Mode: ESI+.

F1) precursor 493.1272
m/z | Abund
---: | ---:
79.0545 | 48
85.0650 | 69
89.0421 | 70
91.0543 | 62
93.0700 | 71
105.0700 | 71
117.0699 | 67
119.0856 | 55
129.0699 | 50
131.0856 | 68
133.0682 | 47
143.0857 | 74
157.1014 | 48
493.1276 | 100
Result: Small ions: 157.1014 C12H13+, 143.0857 C11H11+, 131.0856 C10H11+, 129.0699 C10H9+, 119.0856 C9H11+, 117.0699 C9H9+, 105.0700 C8H9+, 93.0700 C7H9+, 91.0543 C7H7+, 85.0650 C5H9O+, 79.0545 C6H7+. Candidate ion formulas, none certain: C22H25N2O9S+, score 0.15. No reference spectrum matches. Elutes at 8.5 min.

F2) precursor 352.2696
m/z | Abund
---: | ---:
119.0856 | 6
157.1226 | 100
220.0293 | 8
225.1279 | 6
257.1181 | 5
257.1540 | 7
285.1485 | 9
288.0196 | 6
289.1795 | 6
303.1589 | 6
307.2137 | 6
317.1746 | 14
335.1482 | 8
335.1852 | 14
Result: [M+NH4]+ of C17H34O6; a weak lead is 2-[2-[2-(2-ethoxyethoxy)ethoxy]ethoxy]ethyl heptanoate, CCCCCCC(=O)OCCOCCOCCOCCOCC or something close to it. Likely class: Fatty Acyls. Elutes at 8.3 min.
Ranked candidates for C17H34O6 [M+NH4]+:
  0.22 2-[2-[2-(2-ethoxyethoxy)ethoxy]ethoxy]ethyl heptanoate, CCCCCCC(=O)OCCOCCOCCOCCOCC
  0.78 something else
Peak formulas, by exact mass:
  157.1226 C9H17O2+
  119.0856 C9H11+

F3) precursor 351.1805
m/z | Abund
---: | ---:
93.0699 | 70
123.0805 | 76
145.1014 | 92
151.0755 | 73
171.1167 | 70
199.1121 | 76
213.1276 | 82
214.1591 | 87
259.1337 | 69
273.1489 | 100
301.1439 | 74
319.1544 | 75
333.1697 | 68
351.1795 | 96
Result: C19H27O6+; most likely C19H26O6 as [M+H]+. No structure assigned. Elutes at 8.4 min.
Peak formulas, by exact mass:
  351.1795 C19H27O6+ precursor
  333.1697 C19H25O5+ (loss of H2O)
  319.1544 C18H23O5+ (loss of CH4O)
  301.1439 C18H21O4+ (loss of CH6O2)
  273.1489 C17H21O3+ (loss of C2H6O3)
  259.1337 C16H19O3+ (loss of C3H8O3)
  213.1276 C15H17O+
  199.1121 C14H15O+
  171.1167 C13H15+
  151.0755 C9H11O2+
  145.1014 C11H13+
  123.0805 C8H11O+
  93.0699 C7H9+

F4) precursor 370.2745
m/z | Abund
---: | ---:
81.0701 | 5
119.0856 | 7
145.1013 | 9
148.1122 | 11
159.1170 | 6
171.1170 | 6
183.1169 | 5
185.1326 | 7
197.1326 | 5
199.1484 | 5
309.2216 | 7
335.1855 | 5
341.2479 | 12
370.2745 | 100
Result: Candidate ion formulas, none certain: C24H36NO2+, score 0.75. Assuming C24H36NO2+: fragment formulas: 341.2479 C23H33O2+, 309.2216 C22H29O+, 199.1484 C15H19+, 197.1326 C15H17+, 185.1326 C14H17+, 183.1169 C14H15+, 171.1170 C13H15+, 159.1170 C12H15+, 148.1122 C10H14N+, 145.1013 C11H13+, 119.0856 C9H11+, 81.0701 C6H9+. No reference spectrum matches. Elutes at 8.3 min.

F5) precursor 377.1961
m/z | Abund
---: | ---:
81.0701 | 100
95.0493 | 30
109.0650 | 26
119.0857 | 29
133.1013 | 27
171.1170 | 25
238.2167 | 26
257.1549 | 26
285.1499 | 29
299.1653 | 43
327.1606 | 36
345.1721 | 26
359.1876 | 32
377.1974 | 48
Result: C21H29O6+; most likely C21H28O6 as [M+H]+. No structure assigned. Elutes at 8.2 min.
Peak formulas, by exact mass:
  377.1974 C21H29O6+ precursor
  299.1653 C19H23O3+ (loss of C2H6O3)
  171.1170 C13H15+
  133.1013 C10H13+
  119.0857 C9H11+
  109.0650 C7H9O+
  95.0493 C6H7O+
  81.0701 C6H9+

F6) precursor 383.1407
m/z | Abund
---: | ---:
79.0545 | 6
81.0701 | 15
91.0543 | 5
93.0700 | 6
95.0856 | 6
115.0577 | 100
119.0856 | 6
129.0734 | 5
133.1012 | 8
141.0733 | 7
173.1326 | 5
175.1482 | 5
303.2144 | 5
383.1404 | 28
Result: Small ions: 133.1012 C10H13+, 119.0856 C9H11+, 95.0856 C7H11+, 93.0700 C7H9+, 91.0543 C7H7+, 81.0701 C6H9+, 79.0545 C6H7+. Formula: undetermined. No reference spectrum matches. Elutes at 8.4 min.

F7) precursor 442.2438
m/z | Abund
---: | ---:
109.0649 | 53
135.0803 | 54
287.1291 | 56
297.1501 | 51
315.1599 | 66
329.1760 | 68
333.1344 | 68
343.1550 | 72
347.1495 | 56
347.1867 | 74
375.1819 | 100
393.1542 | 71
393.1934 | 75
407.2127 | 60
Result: C22H36NO8+; most likely C22H32O8 as [M+NH4]+. No structure assigned. Elutes at 8.5 min.

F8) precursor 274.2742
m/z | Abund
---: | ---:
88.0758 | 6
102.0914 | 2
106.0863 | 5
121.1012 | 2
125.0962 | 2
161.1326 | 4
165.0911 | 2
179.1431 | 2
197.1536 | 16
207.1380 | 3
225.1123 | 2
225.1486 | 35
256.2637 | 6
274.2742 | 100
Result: The ion is C16H36NO2+. Elutes at 8.5 min.

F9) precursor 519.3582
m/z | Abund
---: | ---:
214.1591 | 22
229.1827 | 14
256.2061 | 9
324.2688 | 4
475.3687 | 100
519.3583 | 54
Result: C33H47N2O3+; most likely C33H46N2O3 as [M+H]+. No structure assigned. Elutes at 8.5 min.
Peak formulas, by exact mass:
  519.3583 C33H47N2O3+ precursor
  475.3687 C32H47N2O+ (loss of CO2)
  324.2688 C23H34N+
  256.2061 C18H26N+
  229.1827 C16H23N+•
  214.1591 C15H20N+

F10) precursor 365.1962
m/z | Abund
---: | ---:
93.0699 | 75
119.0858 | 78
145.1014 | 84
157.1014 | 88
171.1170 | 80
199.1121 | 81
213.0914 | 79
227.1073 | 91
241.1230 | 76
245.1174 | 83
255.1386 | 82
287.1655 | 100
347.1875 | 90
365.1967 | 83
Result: C20H29O6+; most likely C20H28O6 as [M+H]+. No structure assigned. Elutes at 8.2 min.
Peak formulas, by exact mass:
  365.1967 C20H29O6+ precursor
  255.1386 C17H19O2+
  245.1174 C15H17O3+
  199.1121 C14H15O+
  171.1170 C13H15+
  157.1014 C12H13+
  145.1014 C11H13+
  119.0858 C9H11+
  93.0699 C7H9+

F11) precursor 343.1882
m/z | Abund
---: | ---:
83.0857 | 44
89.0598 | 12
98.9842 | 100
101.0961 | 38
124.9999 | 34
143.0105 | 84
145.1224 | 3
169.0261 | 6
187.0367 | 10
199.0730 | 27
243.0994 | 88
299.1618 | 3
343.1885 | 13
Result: Tentatively bis(2-butoxyethyl) 2-hydroxyethyl phosphate, CCCCOCCOP(=O)(OCCO)OCCOCCCC (C14H31O7P, [M+H]+). Likely class: Organic phosphoric acids and derivatives. Elutes at 8.3 min.
Ranked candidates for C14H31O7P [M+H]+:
  0.63 bis(2-butoxyethyl) 2-hydroxyethyl phosphate, CCCCOCCOP(=O)(OCCO)OCCOCCCC
  0.05 CCCCOCCOCCOP(=O)(O)OCCOCCCC (in silico)
  0.32 something else
Peak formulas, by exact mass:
  343.1885 C14H32O7P+ precursor
  243.0994 C8H20O6P+
  199.0730 C6H16O5P+
  187.0367 C4H12O6P+
  169.0261 C4H10O5P+
  143.0105 C2H8O5P+
  124.9999 C2H6O4P+
  101.0961 C6H13O+
  98.9842 H4O4P+
  89.0598 C4H9O2+
  83.0857 C6H11+

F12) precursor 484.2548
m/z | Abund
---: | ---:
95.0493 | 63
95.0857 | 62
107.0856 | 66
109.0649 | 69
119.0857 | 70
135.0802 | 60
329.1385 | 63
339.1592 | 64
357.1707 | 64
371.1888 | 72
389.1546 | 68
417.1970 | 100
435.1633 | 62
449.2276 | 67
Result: C24H38NO9+; most likely C24H34O9 as [M+NH4]+. No structure assigned. Elutes at 8.3 min.
Peak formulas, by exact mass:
  357.1707 C21H25O5+
  339.1592 C21H23O4+
  135.0802 C9H11O+
  119.0857 C9H11+
  109.0649 C7H9O+
  107.0856 C8H11+
  95.0857 C7H11+
  95.0493 C6H7O+

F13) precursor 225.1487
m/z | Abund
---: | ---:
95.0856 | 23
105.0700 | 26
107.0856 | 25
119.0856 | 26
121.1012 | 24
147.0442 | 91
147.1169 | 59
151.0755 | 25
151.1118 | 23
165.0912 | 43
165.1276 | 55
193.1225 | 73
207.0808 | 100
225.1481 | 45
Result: The ion is C13H21O3+. Elutes at 8.5 min.
Peak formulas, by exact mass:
  225.1481 C13H21O3+ precursor
  193.1225 C12H17O2+ (loss of CH4O)
  165.1276 C11H17O+ (loss of C2H4O2)
  165.0912 C10H13O2+ (loss of C3H8O)
  151.1118 C10H15O+ (loss of C3H6O2)
  151.0755 C9H11O2+ (loss of C4H10O)
  147.1169 C11H15+ (loss of C2H6O3)
  121.1012 C9H13+
  119.0856 C9H11+
  107.0856 C8H11+
  105.0700 C8H9+
  95.0856 C7H11+

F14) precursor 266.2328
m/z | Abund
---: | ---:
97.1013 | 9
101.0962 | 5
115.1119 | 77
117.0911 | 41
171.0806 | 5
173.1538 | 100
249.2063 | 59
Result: Likely Tri(propylene glycol) butyl ether, CCCCOCC(C)OCC(C)OCC(C)O (C13H28O4, [M+NH4]+). Likely class: Organooxygen compounds. Elutes at 8.3 min.
Ranked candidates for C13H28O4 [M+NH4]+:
  0.71 Tri(propylene glycol) butyl ether, CCCCOCC(C)OCC(C)OCC(C)O
  0.08 3-[3-(3-butoxypropoxy)propoxy]propan-1-ol, CCCCOCCCOCCCOCCCO
  0.21 something else
Peak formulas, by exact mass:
  249.2063 C13H29O4+ (loss of NH3)
  173.1538 C10H21O2+ (loss of C3H11NO2)
  117.0911 C6H13O2+
  115.1119 C7H15O+
  101.0962 C6H13O+
  97.1013 C7H13+

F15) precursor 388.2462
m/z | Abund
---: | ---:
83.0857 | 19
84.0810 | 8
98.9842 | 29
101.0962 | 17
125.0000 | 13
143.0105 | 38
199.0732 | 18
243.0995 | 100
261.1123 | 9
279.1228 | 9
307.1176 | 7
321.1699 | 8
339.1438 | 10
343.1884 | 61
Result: Probably not a sample metabolite as such: calcium adduct ion, CaC15H39N3O4Na+. Elutes at 8.4 min.

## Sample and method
Mass spectrometer: Q Exactive
Study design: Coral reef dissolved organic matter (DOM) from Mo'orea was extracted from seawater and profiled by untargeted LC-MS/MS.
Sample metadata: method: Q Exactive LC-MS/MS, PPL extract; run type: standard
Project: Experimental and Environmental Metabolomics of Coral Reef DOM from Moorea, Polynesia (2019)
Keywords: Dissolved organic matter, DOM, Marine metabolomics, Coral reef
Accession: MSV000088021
